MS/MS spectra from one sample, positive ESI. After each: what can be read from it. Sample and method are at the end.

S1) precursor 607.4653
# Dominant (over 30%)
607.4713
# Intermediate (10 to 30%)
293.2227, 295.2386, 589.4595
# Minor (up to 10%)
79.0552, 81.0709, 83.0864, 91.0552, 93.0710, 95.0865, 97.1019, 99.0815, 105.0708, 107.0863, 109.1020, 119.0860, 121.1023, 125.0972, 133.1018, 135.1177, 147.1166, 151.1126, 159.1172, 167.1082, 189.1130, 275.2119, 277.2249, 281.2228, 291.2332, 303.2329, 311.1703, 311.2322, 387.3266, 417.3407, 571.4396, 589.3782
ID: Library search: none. No confident formula. By mass alone: 167.1082 C10H15O2+, 159.1172 C12H15+, 151.1126 C10H15O+, 147.1166 C11H15+, 135.1177 C10H15+, 133.1018 C10H13+, 125.0972 C8H13O+, 121.1023 C9H13+, 119.0860 C9H11+, 109.1020 C8H13+, 107.0863 C8H11+, 105.0708 C8H9+, 99.0815 C6H11O+, 97.1019 C7H13+, 95.0865 C7H11+, 93.0710 C7H9+, 91.0552 C7H7+, 83.0864 C6H11+, 81.0709 C6H9+, 79.0552 C6H7+. Retention time: 9.2 min.

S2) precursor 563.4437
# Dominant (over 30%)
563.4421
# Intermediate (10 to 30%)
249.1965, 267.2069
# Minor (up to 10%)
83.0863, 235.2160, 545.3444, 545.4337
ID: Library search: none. Candidate ion formulas, none certain: C33H59N2O5+, score 0.48. Retention time: 9.2 min.

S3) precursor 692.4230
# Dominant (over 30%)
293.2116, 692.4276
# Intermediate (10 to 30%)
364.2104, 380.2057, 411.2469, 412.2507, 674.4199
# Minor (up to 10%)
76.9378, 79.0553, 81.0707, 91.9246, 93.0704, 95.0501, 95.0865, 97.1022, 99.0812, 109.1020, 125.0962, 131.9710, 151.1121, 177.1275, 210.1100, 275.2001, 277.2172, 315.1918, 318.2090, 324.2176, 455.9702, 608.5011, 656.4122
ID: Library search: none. No confident formula. By mass alone: 109.1020 C8H13+, 99.0812 C6H11O+, 97.1022 C7H13+, 95.0865 C7H11+, 95.0501 C6H7O+, 93.0704 C7H9+, 81.0707 C6H9+, 79.0553 C6H7+. Retention time: 9.2 min.

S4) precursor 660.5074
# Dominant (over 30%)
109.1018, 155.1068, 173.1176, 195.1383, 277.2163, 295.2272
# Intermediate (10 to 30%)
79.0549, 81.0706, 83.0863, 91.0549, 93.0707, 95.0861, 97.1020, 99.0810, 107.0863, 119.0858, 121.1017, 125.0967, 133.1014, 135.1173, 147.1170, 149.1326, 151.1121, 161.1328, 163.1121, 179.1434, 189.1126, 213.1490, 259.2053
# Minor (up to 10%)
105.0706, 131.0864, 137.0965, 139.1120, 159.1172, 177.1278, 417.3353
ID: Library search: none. Candidate ion formulas, none certain: C36H70NO9+, score 0.18. By mass alone: 161.1328 C12H17+, 159.1172 C12H15+, 149.1326 C11H17+, 147.1170 C11H15+, 137.0965 C9H13O+, 135.1173 C10H15+, 133.1014 C10H13+, 131.0864 C10H11+, 125.0967 C8H13O+, 121.1017 C9H13+, 119.0858 C9H11+, 109.1018 C8H13+, 107.0863 C8H11+, 105.0706 C8H9+, 99.0810 C6H11O+, 97.1020 C7H13+, 95.0861 C7H11+, 93.0707 C7H9+, 91.0549 C7H7+, 83.0863 C6H11+, 81.0706 C6H9+, 79.0549 C6H7+. Retention time: 9.3 min.

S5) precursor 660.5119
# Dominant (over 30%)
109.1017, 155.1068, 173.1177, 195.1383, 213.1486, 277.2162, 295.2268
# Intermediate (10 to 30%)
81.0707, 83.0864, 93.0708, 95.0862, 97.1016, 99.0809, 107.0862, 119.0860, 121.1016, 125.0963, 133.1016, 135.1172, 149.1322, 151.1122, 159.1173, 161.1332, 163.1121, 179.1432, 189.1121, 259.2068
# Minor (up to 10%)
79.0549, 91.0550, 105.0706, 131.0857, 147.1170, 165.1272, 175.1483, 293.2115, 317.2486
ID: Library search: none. Candidate ion formulas, none certain: C40H71NO4P+, score 0.18. By mass alone: 161.1332 C12H17+, 159.1173 C12H15+, 151.1122 C10H15O+, 147.1170 C11H15+, 135.1172 C10H15+, 133.1016 C10H13+, 131.0857 C10H11+, 121.1016 C9H13+, 119.0860 C9H11+, 109.1017 C8H13+, 107.0862 C8H11+, 105.0706 C8H9+, 99.0809 C6H11O+, 97.1016 C7H13+, 95.0862 C7H11+, 93.0708 C7H9+, 91.0550 C7H7+, 83.0864 C6H11+, 81.0707 C6H9+, 79.0549 C6H7+. Retention time: 9.3 min.

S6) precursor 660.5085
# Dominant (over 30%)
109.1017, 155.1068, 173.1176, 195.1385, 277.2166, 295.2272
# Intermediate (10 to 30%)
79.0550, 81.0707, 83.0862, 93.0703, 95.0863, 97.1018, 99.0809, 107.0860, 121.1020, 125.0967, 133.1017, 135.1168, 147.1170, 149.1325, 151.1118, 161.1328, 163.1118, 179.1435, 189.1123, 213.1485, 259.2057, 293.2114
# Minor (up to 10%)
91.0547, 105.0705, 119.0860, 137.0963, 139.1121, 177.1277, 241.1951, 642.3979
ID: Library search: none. No confident formula. By mass alone: 161.1328 C12H17+, 149.1325 C11H17+, 147.1170 C11H15+, 135.1168 C10H15+, 133.1017 C10H13+, 125.0967 C8H13O+, 121.1020 C9H13+, 119.0860 C9H11+, 109.1017 C8H13+, 107.0860 C8H11+, 105.0705 C8H9+, 99.0809 C6H11O+, 97.1018 C7H13+, 95.0863 C7H11+, 93.0703 C7H9+, 91.0547 C7H7+, 83.0862 C6H11+, 81.0707 C6H9+, 79.0550 C6H7+. Retention time: 9.3 min.

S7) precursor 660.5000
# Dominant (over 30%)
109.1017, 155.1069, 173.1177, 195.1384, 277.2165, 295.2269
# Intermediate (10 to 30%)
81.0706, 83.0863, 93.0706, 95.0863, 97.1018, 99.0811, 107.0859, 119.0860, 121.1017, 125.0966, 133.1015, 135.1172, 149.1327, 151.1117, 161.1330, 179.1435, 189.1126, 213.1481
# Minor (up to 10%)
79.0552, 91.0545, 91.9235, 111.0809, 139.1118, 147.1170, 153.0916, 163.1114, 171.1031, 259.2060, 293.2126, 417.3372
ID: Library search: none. Candidate ion formulas, none certain: C43H66NO4+, score 0.60. Assuming C43H66NO4+: fragments: 417.3372 C27H45O3+, 295.2269 C18H31O3+, 293.2126 C18H29O3+, 277.2165 C18H29O2+, 259.2060 C18H27O+, 195.1384 C12H19O2+, 189.1126 C9H17O4+, 179.1435 C12H19O+, 173.1177 C9H17O3+, 171.1031 C9H15O3+, 161.1330 C12H17+, 155.1069 C9H15O2+, 153.0916 C9H13O2+, 151.1117 C10H15O+, 149.1327 C11H17+, 147.1170 C11H15+, 139.1118 C9H15O+, 135.1172 C10H15+, 133.1015 C10H13+, 125.0966 C8H13O+, 121.1017 C9H13+, 119.0860 C9H11+, 111.0809 C7H11O+, 109.1017 C8H13+, 107.0859 C8H11+, 99.0811 C6H11O+, 97.1018 C7H13+, 95.0863 C7H11+, 93.0706 C7H9+, 91.0545 C7H7+, 83.0863 C6H11+, 81.0706 C6H9+, 79.0552 C6H7+. Retention time: 9.3 min.

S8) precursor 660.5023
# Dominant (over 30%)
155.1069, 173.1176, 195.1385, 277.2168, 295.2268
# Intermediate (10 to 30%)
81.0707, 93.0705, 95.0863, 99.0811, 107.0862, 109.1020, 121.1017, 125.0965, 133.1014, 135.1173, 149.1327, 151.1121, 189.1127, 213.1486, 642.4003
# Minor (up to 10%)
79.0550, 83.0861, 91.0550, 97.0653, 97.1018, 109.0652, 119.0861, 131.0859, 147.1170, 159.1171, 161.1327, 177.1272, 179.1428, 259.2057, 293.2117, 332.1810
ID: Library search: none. Candidate ion formulas, none certain: C36H70NO9+, score 0.19. By mass alone: 161.1327 C12H17+, 159.1171 C12H15+, 149.1327 C11H17+, 147.1170 C11H15+, 135.1173 C10H15+, 133.1014 C10H13+, 131.0859 C10H11+, 121.1017 C9H13+, 119.0861 C9H11+, 109.1020 C8H13+, 109.0652 C7H9O+, 107.0862 C8H11+, 99.0811 C6H11O+, 97.1018 C7H13+, 97.0653 C6H9O+, 95.0863 C7H11+, 93.0705 C7H9+, 91.0550 C7H7+, 83.0861 C6H11+, 81.0707 C6H9+, 79.0550 C6H7+. Retention time: 9.3 min.

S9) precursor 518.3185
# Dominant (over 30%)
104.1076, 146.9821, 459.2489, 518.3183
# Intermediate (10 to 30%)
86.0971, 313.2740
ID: Probably LPC 16:0, C24H50NO7P, as [M+Na]+. Retention time: 9.3 min.
Assigned peaks: 86.0971 C5H12N+ | 104.1076 C5H14NO+ | 146.9821 C2H5NaO4P+ | 313.2740 C19H37O3+ | 459.2489 C21H41NaO7P+ loss of C3H9N | 518.3183 C24H50NNaO7P+ precursor

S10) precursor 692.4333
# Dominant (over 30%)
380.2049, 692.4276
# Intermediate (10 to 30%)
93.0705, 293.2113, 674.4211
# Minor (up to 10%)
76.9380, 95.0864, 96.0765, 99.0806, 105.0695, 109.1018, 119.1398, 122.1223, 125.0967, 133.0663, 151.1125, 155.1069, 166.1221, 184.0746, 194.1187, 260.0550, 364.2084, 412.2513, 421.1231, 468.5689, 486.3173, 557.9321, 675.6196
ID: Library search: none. No confident formula. By mass alone: 151.1125 C10H15O+, 125.0967 C8H13O+, 109.1018 C8H13+, 95.0864 C7H11+, 93.0705 C7H9+. Retention time: 9.3 min.

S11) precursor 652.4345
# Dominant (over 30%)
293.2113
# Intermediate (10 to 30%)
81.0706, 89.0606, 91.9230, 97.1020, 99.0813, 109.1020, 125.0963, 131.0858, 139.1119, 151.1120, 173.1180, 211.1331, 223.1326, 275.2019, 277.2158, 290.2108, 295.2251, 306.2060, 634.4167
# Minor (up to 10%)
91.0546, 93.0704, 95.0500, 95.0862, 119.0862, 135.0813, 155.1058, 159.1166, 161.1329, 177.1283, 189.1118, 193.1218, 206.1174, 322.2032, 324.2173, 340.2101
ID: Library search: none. No confident formula. By mass alone: 173.1180 C9H17O3+, 161.1329 C12H17+, 135.0813 C9H11O+, 131.0858 C10H11+, 119.0862 C9H11+, 109.1020 C8H13+, 99.0813 C6H11O+, 97.1020 C7H13+, 95.0862 C7H11+, 95.0500 C6H7O+, 93.0704 C7H9+, 91.0546 C7H7+, 89.0606 C4H9O2+, 81.0706 C6H9+. Retention time: 9.4 min.

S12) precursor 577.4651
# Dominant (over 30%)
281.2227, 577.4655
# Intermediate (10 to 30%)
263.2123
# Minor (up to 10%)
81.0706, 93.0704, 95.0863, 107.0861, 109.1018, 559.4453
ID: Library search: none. No confident formula. By mass alone: 95.0863 C7H11+, 81.0706 C6H9+. Retention time: 9.4 min.

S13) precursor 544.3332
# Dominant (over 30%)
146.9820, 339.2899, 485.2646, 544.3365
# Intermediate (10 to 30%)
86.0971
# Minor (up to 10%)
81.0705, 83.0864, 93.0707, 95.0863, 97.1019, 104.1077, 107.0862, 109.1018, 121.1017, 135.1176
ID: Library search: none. No confident formula. By mass alone: 135.1176 C10H15+, 121.1017 C9H13+, 109.1018 C8H13+, 107.0862 C8H11+, 104.1077 C5H14NO+, 97.1019 C7H13+, 95.0863 C7H11+, 86.0971 C5H12N+, 83.0864 C6H11+, 81.0705 C6H9+. Retention time: 9.4 min.

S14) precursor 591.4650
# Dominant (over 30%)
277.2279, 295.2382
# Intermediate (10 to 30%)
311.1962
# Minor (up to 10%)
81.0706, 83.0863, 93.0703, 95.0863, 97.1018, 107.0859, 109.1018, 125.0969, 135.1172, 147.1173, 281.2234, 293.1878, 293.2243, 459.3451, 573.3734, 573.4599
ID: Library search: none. No confident formula. By mass alone: 109.1018 C8H13+, 97.1018 C7H13+, 95.0863 C7H11+, 83.0863 C6H11+, 81.0706 C6H9+. Retention time: 9.5 min.

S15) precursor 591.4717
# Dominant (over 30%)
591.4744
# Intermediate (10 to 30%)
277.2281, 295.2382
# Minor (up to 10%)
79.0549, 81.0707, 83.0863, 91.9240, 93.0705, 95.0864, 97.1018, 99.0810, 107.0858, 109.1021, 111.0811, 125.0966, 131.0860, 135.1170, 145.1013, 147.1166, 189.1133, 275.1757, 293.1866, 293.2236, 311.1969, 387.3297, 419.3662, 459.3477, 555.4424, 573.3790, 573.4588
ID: Best ion formula, uncertain: C35H63N2O5+. Retention time: 9.5 min.
Assigned peaks: 79.0549 C6H7+ | 81.0707 C6H9+ | 83.0863 C6H11+ | 93.0705 C7H9+ | 95.0864 C7H11+ | 97.1018 C7H13+ | 99.0810 C6H11O+ | 107.0858 C8H11+ | 109.1021 C8H13+ | 111.0811 C7H11O+ | 125.0966 C8H13O+ | 131.0860 C10H11+ | 135.1170 C10H15+ | 145.1013 C11H13+ | 147.1166 C11H15+ | 189.1133 C9H17O4+ | 275.1757 C16H23N2O2+ | 277.2281 C17H29N2O+ | 293.1866 C16H25N2O3+ | 293.2236 C17H29N2O2+ | 295.2382 C17H31N2O2+ | 311.1969 C16H27N2O4+ | 419.3662 C26H47N2O2+ | 459.3477 C29H47O4+ | 591.4744 C35H63N2O5+ precursor

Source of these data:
Sample origin: Mus musculus
Mass spectrometer: Q Exactive
Method: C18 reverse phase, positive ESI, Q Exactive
Material: feces
Time: day 75
Health: healthy
Treatment: iron-enriched diet (0.6% Fe)
Extract: methanol-water (4:1)
Study: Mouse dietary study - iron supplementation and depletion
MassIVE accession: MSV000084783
